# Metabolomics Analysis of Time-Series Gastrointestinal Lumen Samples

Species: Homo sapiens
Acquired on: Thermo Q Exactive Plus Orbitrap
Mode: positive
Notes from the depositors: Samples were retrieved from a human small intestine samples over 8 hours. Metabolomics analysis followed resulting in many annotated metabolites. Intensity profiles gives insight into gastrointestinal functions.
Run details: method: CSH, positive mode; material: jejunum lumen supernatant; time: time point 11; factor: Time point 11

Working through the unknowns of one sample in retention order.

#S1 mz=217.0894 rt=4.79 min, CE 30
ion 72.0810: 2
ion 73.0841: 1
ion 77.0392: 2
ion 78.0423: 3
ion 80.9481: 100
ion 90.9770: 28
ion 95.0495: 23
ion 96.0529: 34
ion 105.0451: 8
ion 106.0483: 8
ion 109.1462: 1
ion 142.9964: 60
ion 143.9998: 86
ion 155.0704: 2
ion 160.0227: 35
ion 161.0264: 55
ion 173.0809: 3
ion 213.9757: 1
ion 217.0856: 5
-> Mass differences fit C4H8 to 161.0264. By mass alone: 95.0495 C6H7O+.

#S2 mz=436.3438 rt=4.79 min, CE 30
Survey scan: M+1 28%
ion 71.0858: 15 = C5H11+
ion 113.1329: 2
ion 149.0239: 100 = C8H5O3+
ion 167.0343: 22 = C8H7O4+
ion 202.1547: 1
ion 279.1604: 2
ion 428.7081: 1
-> Ion C26H46NO4+, likely [M+NH4]+ of C26H42O4; structure open. Class: Benzene and substituted derivatives. (p = 0.93).
Candidates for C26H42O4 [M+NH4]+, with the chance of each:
Dinonyl phthalate, CCCCCCCCCOC(=O)c1ccccc1C(=O)OCCCCCCCCC 11%
Octyl decyl phthalate, CCCCCCCCCCOC(=O)c1ccccc1C(=O)OCCCCCCCC 5%
1-O-heptyl 2-O-undecyl benzene-1,2-dicarboxylate, CCCCCCCCCCCOC(=O)c1ccccc1C(=O)OCCCCCCC 4%
bis(2-ethylheptyl) benzene-1,2-dicarboxylate, CCCCCC(CC)COC(=O)c1ccccc1C(=O)OCC(CC)CCCCC 3%
none of these 77%

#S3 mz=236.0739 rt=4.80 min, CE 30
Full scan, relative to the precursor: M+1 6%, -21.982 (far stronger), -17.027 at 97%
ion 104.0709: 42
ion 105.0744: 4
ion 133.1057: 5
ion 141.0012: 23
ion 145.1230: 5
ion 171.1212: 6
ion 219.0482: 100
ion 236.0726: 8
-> Mass differences fit NH3 to 219.0482. By mass alone: 104.0709 C4H10NO2+.

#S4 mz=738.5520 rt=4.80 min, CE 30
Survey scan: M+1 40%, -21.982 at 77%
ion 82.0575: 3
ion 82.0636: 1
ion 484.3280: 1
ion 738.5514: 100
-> Ion formula C40H77NNaO9+; adduct and structure open. Another ion of the same compound would help confirm this.

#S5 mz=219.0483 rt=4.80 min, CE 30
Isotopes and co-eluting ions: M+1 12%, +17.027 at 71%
ion 77.0390: 6 = C6H5+ phenyl
ion 82.9452: 32
ion 89.0599: 2
ion 90.9770: 12
ion 95.0495: 69 = C6H7O+
ion 105.0453: 17
ion 141.0011: 95 = C6H5O2S+ (*S(=O)(=O)c1ccccc1)
ion 219.0483: 100 = precursor
-> Likely Diphenylsulfone, O=S(=O)(c1ccccc1)c1ccccc1 (C12H10O2S, [M+H]+). (p = 0.87).
Candidates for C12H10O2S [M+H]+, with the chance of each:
Diphenylsulfone, O=S(=O)(c1ccccc1)c1ccccc1 87%
none of these 13%

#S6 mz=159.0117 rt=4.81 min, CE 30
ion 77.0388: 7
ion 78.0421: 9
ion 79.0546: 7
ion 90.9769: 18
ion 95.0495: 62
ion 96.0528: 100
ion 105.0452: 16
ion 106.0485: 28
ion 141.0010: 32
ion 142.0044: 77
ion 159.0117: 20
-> Ion formula C6H7O3S+; adduct and structure open. Much of the strong signal is not assigned to this ion. The spectrum may be mixed.

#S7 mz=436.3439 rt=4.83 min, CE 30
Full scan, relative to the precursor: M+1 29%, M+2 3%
ion 71.0858: 15 = C5H11+
ion 113.1329: 1
ion 149.0239: 100 = C8H5O3+
ion 167.0346: 23 = C8H7O4+
ion 279.1598: 2
-> Ion C26H46NO4+, likely [M+NH4]+ of C26H42O4; structure open. (p = 0.93).
Candidates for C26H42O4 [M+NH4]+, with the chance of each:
Dinonyl phthalate, CCCCCCCCCOC(=O)c1ccccc1C(=O)OCCCCCCCCC 11%
Octyl decyl phthalate, CCCCCCCCCCOC(=O)c1ccccc1C(=O)OCCCCCCCC 5%
1-O-heptyl 2-O-undecyl benzene-1,2-dicarboxylate, CCCCCCCCCCCOC(=O)c1ccccc1C(=O)OCCCCCCC 4%
bis(2-ethylheptyl) benzene-1,2-dicarboxylate, CCCCCC(CC)COC(=O)c1ccccc1C(=O)OCC(CC)CCCCC 3%
none of these 77%

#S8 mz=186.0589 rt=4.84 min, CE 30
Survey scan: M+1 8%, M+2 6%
ion 93.0575: 1 = C6H7N+•
ion 106.0655: 6 = C7H8N+
ion 168.0483: 2 = C8H10NOS+
ion 186.0588: 100 = precursor
-> Best ion formula, uncertain: C8H12NO2S+. This spectrum alone may not be enough to confirm it. (p = 0.75)

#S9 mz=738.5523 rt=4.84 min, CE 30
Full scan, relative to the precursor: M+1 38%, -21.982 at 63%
ion 82.0574: 3
ion 82.0636: 1 = C3H9NNa+
ion 200.9642: 1 = C4H2NaO8+
ion 484.3250: 2 = C24H47NNaO7+
ion 738.5513: 100 = precursor
-> Ion formula C40H77NNaO9+; adduct and structure open. Another ion of the same compound would help confirm this. (p = 0.97)

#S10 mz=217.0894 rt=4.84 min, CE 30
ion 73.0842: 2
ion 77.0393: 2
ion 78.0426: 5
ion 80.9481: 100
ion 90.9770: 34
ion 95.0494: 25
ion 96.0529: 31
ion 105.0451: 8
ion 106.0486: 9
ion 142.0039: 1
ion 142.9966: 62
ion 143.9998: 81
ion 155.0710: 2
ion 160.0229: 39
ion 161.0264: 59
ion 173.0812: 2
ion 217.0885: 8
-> Mass differences fit C4H8 to 161.0264. By mass alone: 95.0494 C6H7O+.

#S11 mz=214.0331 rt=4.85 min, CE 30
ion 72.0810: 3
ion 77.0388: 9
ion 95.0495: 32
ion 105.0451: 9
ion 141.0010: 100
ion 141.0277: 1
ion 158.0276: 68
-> Unassigned. The spectrum may be mixed.

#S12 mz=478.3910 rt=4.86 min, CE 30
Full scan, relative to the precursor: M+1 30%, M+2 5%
ion 71.0857: 3
ion 88.1124: 100 = C5H14N+
-> Best ion formula, uncertain: C29H52NO4+. (p = 0.81)

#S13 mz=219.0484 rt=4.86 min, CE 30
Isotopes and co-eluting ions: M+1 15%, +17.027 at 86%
ion 77.0389: 7 = C6H5+ phenyl
ion 82.9452: 45
ion 90.9768: 9
ion 95.0495: 67 = C6H7O+
ion 105.0450: 21
ion 141.0009: 97 = C6H5O2S+ (*S(=O)(=O)c1ccccc1)
ion 219.0481: 100 = precursor
-> Likely Diphenylsulfone, O=S(=O)(c1ccccc1)c1ccccc1 (C12H10O2S, [M+H]+). (p = 0.87).
Candidates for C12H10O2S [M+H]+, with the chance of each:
Diphenylsulfone, O=S(=O)(c1ccccc1)c1ccccc1 87%
none of these 13%

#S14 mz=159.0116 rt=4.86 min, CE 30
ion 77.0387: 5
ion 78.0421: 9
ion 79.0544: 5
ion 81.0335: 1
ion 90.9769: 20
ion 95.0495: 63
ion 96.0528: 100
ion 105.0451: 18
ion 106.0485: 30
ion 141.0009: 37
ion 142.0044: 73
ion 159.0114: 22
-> Ion formula C6H7O3S+; adduct and structure open. Much of the strong signal is not assigned to this ion. The spectrum may be mixed.

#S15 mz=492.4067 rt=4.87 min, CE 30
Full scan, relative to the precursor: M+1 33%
ion 85.1015: 9 = C6H13+
ion 102.1281: 100
ion 149.0239: 1
ion 220.9348: 1
ion 288.9228: 2
ion 304.1855: 2
-> Best ion formula, uncertain: C30H54NO4+. (p = 0.81)
